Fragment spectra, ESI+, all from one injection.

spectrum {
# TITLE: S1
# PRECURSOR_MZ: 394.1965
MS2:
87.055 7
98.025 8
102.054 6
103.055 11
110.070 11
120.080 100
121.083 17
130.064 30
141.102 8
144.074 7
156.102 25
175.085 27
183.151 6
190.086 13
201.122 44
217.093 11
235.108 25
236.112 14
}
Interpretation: Tentatively Asp-Leu-Phe, CC(C)CC(NC(=O)C(N)CC(=O)O)C(=O)NC(Cc1ccccc1)C(=O)O or a related isomer (C19H27N3O6, [M+H]+). Class: Polypeptides. (p = 0.52). RT 225 s.
Peak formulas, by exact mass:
  87.055: C3H7N2O+
  110.070: C5H8N3+
  120.080: C8H10N+
  130.064: C9H8N+
  141.102: C7H13N2O+
  156.102: C8H14NO2+
  175.085: C10H11N2O+
  190.086: C11H12NO2+
  201.122: C9H17N2O3+
  235.108: C12H15N2O3+
  236.112: C9H18NO6+

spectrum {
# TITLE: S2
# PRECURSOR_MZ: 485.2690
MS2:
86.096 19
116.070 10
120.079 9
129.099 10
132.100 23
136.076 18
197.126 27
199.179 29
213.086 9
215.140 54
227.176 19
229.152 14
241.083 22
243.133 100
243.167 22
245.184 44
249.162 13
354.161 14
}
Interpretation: Small ions: 136.076 C8H10NO+, 116.070 C5H10NO2+, 86.096 C5H12N+. Formula: undetermined. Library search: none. RT 235 s.

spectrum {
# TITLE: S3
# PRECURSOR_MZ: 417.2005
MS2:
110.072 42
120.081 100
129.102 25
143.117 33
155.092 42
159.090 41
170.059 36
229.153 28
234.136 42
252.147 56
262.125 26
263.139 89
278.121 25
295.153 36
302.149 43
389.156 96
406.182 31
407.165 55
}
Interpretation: Small ions: 129.102 C6H13N2O+, 120.081 C8H10N+. Formula: undetermined. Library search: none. RT 232 s.

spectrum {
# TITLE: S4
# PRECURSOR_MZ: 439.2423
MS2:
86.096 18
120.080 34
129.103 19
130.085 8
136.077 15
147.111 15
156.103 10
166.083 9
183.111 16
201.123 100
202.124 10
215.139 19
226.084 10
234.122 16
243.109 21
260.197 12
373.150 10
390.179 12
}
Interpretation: Small ions: 120.080 C8H10N+, 86.096 C5H12N+. Formula: undetermined. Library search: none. RT 230 s.

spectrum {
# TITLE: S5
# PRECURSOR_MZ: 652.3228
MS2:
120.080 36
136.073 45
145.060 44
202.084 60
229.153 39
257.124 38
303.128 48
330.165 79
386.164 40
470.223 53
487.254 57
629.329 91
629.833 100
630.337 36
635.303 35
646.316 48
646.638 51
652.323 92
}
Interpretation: Small ions: 145.060 C5H9N2O3+, 120.080 C8H10N+. Formula: undetermined. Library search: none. RT 224 s.

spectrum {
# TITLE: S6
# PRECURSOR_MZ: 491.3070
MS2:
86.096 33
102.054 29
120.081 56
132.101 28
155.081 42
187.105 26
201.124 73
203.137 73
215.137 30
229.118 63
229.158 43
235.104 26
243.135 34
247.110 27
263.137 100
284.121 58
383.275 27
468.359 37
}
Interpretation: Small ions: 120.081 C8H10N+, 102.054 C4H8NO2+, 86.096 C5H12N+. Formula: undetermined. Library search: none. RT 225 s.

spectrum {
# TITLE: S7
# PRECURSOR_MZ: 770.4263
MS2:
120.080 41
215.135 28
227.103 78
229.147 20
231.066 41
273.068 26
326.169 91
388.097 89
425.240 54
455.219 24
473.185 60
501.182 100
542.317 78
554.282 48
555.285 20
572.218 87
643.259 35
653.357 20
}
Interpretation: Ion C35H60N7O12+, likely [M+H]+ of C35H59N7O12; structure open. (p = 0.83). RT 236 s.
Peak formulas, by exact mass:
  120.080: C8H10N+
  229.147: C15H19NO+•
  326.169: C15H24N3O5+
  501.182: C20H29N4O11+
  554.282: C25H40N5O9+
  572.218: C23H34N5O12+
  653.357: C26H51N7O12+•

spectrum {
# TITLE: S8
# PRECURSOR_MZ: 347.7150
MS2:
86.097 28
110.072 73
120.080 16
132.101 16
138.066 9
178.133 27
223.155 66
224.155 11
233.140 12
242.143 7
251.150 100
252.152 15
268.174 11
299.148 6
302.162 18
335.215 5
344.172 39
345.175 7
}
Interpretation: Small ions: 120.080 C8H10N+, 86.097 C5H12N+. Formula: undetermined. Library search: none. RT 227 s.

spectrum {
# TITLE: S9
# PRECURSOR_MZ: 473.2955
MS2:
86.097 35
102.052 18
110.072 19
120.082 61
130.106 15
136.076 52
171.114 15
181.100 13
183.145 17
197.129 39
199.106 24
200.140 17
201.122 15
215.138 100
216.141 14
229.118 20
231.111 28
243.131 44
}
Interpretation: Ion C22H41N4O7+, likely [M+H]+ of C22H40N4O7; structure open. This scan alone may not settle the call. (p = 0.90). RT 224 s.
Peak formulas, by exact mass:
  136.076: C8H10NO+
  181.100: C14H13+
  197.129: C10H17N2O2+
  199.106: C9H15N2O3+
  200.140: C9H18N3O2+
  201.122: C9H17N2O3+
  215.138: C10H19N2O3+
  229.118: C10H17N2O4+
  231.111: C13H15N2O2+
  243.131: C6H19N4O6+

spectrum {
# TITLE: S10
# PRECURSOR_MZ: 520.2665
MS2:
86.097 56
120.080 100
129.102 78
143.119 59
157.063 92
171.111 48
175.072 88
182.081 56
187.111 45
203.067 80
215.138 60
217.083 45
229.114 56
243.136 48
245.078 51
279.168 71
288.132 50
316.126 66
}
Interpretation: Small ions: 129.102 C6H13N2O+, 120.080 C8H10N+, 86.097 C5H12N+. Formula: undetermined. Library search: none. RT 228 s.

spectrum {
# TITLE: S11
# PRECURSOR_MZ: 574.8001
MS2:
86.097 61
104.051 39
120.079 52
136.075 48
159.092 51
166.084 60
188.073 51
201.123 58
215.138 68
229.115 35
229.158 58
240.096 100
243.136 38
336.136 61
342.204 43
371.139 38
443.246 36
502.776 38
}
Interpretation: Small ions: 86.097 C5H12N+. Formula: undetermined. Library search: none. RT 231 s.

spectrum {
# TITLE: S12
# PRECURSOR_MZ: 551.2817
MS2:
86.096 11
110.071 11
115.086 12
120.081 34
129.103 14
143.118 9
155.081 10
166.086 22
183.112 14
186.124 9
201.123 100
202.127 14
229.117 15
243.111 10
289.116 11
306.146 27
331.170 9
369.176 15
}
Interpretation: Ion C25H39N6O8+, likely [M+H]+ of C25H38N6O8; structure open. (p = 0.80). RT 226 s.
Peak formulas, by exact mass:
  86.096: C5H12N+
  110.071: C5H8N3+
  115.086: C5H11N2O+
  120.081: C8H10N+
  143.118: C7H15N2O+
  155.081: C7H11N2O2+
  166.086: C9H12NO2+
  183.112: C9H15N2O2+
  201.123: C9H17N2O3+
  229.117: C10H17N2O4+
  369.176: C16H25N4O6+

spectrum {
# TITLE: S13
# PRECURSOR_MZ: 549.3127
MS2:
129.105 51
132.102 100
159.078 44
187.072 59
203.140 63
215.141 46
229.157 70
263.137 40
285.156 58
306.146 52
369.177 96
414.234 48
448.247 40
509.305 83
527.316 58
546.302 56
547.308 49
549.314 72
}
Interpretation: Formula: undetermined. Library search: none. RT 228 s.

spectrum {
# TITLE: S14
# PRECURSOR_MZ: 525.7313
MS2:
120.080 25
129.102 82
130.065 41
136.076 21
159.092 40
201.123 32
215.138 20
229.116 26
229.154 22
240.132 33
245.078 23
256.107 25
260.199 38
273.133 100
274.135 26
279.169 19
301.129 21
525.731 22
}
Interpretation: Small ions: 136.076 C8H10NO+, 130.065 C9H8N+, 129.102 C6H13N2O+, 120.080 C8H10N+. Formula: undetermined. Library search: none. RT 226 s.

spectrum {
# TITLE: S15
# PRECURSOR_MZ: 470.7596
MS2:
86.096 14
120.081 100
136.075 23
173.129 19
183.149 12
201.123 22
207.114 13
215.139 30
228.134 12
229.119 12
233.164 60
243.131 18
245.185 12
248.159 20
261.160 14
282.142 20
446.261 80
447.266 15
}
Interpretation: Small ions: 120.081 C8H10N+, 86.096 C5H12N+. Formula: undetermined. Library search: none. RT 227 s.

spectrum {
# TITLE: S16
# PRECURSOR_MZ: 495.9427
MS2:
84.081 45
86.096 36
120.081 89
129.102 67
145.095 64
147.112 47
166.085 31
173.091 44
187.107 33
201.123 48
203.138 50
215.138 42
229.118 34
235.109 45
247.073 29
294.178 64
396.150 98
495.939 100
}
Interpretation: Small ions: 147.112 C6H15N2O2+, 129.102 C6H13N2O+, 120.081 C8H10N+, 86.096 C5H12N+, 84.081 C5H10N+. Formula: undetermined. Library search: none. RT 240 s.

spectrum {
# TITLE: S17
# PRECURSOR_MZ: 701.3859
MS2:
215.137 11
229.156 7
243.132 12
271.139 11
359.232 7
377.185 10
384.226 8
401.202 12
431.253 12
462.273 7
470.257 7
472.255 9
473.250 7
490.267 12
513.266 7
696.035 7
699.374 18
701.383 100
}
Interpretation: Formula candidates: C38H52F3N4O5+ (96% of fragment height). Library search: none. RT 230 s.

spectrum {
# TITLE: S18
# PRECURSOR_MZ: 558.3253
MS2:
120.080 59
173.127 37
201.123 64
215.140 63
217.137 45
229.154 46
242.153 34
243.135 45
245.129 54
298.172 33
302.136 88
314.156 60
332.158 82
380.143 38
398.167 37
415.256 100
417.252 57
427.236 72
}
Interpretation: Small ions: 120.080 C8H10N+. Formula: undetermined. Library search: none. RT 239 s.

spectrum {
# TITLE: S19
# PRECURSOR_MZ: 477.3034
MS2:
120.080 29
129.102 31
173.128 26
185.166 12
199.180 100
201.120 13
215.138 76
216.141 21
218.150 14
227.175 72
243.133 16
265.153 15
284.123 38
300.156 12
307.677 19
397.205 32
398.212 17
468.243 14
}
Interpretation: Small ions: 120.080 C8H10N+. Formula: undetermined. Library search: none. RT 231 s.

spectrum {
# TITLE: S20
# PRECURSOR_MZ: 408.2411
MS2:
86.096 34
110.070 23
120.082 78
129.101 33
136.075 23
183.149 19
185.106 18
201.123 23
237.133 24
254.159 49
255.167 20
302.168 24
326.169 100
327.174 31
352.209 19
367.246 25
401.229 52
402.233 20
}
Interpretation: Small ions: 86.096 C5H12N+. Formula: undetermined. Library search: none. RT 232 s.

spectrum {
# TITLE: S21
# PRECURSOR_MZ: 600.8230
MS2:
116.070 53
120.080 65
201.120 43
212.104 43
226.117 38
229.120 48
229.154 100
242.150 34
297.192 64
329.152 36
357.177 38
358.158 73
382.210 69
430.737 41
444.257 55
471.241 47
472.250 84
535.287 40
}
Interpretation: Small ions: 120.080 C8H10N+, 116.070 C5H10NO2+. Formula: undetermined. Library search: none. RT 229 s.

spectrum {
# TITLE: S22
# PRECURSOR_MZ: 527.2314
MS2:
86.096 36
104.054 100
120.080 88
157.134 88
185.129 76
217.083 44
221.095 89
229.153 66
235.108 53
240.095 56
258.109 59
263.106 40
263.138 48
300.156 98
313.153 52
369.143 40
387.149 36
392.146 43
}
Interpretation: Small ions: 157.134 C8H17N2O+, 120.080 C8H10N+, 86.096 C5H12N+. Formula: undetermined. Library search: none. RT 233 s.

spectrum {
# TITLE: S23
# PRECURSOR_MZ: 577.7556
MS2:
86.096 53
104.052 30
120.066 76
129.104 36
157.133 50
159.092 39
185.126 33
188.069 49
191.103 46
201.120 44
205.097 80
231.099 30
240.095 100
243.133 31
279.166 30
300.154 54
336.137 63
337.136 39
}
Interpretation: Small ions: 86.096 C5H12N+. Formula: undetermined. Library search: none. RT 232 s.

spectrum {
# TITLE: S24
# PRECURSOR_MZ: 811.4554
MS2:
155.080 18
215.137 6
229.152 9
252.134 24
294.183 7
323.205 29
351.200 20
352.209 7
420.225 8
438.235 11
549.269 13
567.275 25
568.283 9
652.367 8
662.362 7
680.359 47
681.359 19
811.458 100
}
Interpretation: Best ion formula, uncertain: C37H63N8O12+. Another ion of the same compound would help confirm this. (p = 0.79). RT 238 s.
Peak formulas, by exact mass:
  155.080: C7H11N2O2+
  252.134: C12H18N3O3+
  294.183: C20H24NO+
  549.269: C29H41O10+
  811.458: C37H63N8O12+ (precursor)

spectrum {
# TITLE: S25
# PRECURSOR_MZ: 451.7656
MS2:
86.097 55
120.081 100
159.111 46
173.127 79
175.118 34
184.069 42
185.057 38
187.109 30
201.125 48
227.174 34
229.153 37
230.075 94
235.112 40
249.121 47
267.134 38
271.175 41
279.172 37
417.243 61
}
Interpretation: Small ions: 120.081 C8H10N+, 86.097 C5H12N+. Formula: undetermined. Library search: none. RT 226 s.

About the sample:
Source: Homo sapiens
Mass spectrometer: maXis
Sample metadata: method: Bruker maXis Impact II, C18 reversed-phase LC-MS/MS; extract: ethyl acetate and methanol; clinical group: cystic fibrosis; material: sputum
Dataset: Longitudinal CF Sputum Samples
